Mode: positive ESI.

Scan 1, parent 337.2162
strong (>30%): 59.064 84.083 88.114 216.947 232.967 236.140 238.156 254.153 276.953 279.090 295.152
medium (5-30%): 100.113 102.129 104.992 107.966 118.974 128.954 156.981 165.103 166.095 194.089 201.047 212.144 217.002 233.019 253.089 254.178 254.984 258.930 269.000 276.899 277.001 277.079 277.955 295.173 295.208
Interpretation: By mass alone: 100.113 C6H14N+. Formula: undetermined. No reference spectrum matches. RT = 17.4 min

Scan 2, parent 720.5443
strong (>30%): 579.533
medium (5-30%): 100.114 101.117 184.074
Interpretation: Formula candidates: C39H80NO6P2+ (58% of fragment height). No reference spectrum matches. RT = 7.6 min

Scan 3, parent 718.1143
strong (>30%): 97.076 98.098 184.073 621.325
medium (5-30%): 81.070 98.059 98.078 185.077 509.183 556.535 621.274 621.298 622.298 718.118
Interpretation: By mass alone: 97.076 C5H9N2+, 81.070 C6H9+. Formula: undetermined. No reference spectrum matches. RT = 4.7 min

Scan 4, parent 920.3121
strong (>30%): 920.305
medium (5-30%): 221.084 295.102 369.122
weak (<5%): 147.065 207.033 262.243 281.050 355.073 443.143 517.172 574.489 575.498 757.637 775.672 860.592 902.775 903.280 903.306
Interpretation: Reads as siloxane background ion. (p = 0.95). RT = 9.6 min

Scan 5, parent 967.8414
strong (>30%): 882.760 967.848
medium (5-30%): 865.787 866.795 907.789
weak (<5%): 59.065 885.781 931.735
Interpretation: Best ion formula, uncertain: C61H111N2O6+. This ion alone may not settle the call. RT = 10.5 min

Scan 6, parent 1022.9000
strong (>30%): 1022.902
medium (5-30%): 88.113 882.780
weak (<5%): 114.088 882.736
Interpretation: Best ion formula, uncertain: C66H118NO6+. The selected precursor is its M+2 isotope peak. RT = 10.5 min

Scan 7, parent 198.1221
strong (>30%): 114.031 [C3H4N3O2+] 156.076 [C6H10N3O2+] 198.123 [C9H16N3O2+ (precursor)]
medium (5-30%): 85.040 [C3H5N2O+] 127.087 [C6H11N2O+] 139.085 156.113 [C7H14N3O+] 157.015 170.066
weak (<5%): 59.061 78.985 84.083 88.113 [C5H14N+] 98.977 113.035 [C4H5N2O2+] 114.054 114.068 115.091 121.967 127.957 139.126 142.095 156.935 156.980 169.964 181.083 181.089 181.122
Interpretation: Ion C9H16N3O2+, likely [M+H]+ of C9H15N3O2; structure open. (p = 0.82). RT = 17.1 min

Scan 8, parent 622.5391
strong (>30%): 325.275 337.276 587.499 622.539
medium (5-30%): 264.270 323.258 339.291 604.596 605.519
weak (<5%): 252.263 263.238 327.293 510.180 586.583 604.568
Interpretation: Composition C38H72NO5+; not identified further. This scan alone may not settle the call. RT = 7.4 min

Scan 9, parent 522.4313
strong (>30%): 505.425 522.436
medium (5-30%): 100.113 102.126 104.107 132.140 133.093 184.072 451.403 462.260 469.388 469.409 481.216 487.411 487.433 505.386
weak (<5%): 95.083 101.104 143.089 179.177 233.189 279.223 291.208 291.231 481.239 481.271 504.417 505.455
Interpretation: By mass alone: 104.107 C5H14NO+, 100.113 C6H14N+. Formula: undetermined. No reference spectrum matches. RT = 3.4 min

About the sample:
Species: Homo sapiens
Sample: clinical group: scleroderma, high risk, normal pulmonary pressures; treatment: peak exercise; material: plasma; method: reversed-phase LC-MS, positive mode, QTOF
Project: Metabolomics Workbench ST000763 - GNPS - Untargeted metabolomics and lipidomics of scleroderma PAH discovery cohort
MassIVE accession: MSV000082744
